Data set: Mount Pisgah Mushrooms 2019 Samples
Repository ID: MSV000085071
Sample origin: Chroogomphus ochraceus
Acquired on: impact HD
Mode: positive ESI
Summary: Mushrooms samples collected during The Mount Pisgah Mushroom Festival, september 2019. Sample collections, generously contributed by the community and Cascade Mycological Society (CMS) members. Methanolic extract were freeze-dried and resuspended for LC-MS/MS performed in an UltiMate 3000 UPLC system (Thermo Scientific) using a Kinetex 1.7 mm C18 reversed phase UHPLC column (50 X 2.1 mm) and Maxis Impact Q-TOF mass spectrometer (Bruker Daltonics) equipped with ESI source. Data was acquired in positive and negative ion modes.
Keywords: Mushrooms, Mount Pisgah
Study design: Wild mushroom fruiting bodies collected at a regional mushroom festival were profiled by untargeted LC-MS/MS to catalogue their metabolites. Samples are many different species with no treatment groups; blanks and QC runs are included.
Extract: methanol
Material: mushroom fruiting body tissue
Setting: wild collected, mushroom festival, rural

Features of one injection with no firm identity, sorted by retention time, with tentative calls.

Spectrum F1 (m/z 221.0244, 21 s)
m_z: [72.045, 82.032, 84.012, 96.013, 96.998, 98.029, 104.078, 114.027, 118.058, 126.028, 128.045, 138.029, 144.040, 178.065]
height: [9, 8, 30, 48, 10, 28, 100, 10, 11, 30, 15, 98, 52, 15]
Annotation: By mass alone: 72.045 C3H6NO+. No formula scored well. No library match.

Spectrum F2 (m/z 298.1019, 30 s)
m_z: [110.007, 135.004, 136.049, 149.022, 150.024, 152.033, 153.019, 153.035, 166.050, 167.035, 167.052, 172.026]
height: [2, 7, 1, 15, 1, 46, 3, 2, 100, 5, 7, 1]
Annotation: Ranked ion formulas (unconfirmed): C10H17N3NaO6+ (75% of fragment height). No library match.

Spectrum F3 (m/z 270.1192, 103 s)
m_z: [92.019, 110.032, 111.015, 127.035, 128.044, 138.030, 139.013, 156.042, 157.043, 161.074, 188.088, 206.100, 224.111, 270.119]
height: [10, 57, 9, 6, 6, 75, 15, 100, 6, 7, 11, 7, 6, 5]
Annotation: By mass alone: 139.013 C5H3N2O3+, 138.030 C5H4N3O2+. No formula scored well. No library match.

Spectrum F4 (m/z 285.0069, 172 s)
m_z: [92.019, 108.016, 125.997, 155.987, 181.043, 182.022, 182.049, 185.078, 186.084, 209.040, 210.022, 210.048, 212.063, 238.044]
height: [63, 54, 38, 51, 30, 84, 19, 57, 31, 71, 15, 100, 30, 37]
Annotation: No formula scored well. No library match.

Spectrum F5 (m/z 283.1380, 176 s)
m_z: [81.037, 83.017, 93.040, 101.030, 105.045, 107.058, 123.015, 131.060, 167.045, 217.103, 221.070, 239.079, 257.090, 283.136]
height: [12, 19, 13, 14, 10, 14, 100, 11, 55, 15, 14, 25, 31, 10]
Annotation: By mass alone: 131.060 C8H7N2+. No formula scored well. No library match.

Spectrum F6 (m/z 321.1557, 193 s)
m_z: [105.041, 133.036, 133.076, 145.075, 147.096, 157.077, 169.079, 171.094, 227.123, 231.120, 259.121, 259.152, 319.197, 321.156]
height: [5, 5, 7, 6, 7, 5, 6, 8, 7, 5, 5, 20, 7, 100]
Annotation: By mass alone: 145.075 C9H9N2+, 133.076 C8H9N2+. No formula scored well. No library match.

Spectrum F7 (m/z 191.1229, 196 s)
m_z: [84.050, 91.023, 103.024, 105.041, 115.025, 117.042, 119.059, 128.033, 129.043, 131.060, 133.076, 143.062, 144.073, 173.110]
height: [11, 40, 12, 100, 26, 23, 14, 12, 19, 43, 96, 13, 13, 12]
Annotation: No formula scored well. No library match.

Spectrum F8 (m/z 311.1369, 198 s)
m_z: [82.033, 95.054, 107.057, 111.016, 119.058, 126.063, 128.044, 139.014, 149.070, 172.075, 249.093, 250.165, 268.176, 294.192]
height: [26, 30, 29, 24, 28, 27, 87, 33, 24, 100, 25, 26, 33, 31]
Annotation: No formula scored well. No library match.

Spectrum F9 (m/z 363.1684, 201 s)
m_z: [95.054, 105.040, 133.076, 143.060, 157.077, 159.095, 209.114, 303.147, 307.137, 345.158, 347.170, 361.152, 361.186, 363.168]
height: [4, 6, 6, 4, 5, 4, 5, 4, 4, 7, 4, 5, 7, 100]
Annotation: Best ion formula, uncertain: C20H24N2NaO3+. This ion alone may not settle the call.

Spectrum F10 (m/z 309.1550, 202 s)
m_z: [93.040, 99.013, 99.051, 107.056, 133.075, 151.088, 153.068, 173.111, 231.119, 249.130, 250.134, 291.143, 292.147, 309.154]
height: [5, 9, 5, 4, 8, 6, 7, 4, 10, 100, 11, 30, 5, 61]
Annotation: Losses from the precursor: H2O to 291.143. By mass alone: 133.075 C8H9N2+. No formula scored well. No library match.

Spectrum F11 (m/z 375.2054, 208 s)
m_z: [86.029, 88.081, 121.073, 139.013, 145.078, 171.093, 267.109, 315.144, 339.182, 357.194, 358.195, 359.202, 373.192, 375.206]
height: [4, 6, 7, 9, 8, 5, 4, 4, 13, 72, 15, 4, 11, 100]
ion: [null, null, null, null, null, null, null, null, null, "C22H26N2NaO+ loss of H2O", null, null, null, "C22H28N2NaO2+ (precursor)"]
Annotation: Best ion formula, uncertain: C22H28N2NaO2+. This ion alone may not settle the call. Estimated probability 0.53.

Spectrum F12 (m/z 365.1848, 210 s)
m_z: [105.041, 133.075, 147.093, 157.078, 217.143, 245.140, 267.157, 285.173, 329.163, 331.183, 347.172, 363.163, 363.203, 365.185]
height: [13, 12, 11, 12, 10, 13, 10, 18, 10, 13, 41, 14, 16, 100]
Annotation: Best ion formula, uncertain: C22H25N2O3+. A better scan would help confirm this.

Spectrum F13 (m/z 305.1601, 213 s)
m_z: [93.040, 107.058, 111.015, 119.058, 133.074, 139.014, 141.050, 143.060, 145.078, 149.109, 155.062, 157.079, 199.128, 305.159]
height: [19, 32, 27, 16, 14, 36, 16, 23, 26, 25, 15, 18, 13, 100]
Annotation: By mass alone: 143.060 C9H7N2+. No formula scored well. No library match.

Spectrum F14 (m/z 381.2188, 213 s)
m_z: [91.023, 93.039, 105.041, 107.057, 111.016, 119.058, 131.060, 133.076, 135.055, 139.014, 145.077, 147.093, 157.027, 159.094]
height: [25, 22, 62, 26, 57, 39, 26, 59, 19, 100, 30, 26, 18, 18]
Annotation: By mass alone: 139.014 C5H3N2O3+, 133.076 C8H9N2+, 131.060 C8H7N2+. No formula scored well. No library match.

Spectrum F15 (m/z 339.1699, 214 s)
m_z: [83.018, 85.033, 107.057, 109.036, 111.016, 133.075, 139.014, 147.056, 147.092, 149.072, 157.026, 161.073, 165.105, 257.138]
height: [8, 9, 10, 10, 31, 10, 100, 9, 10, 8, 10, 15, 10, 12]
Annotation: By mass alone: 139.014 C5H3N2O3+. No formula scored well. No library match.
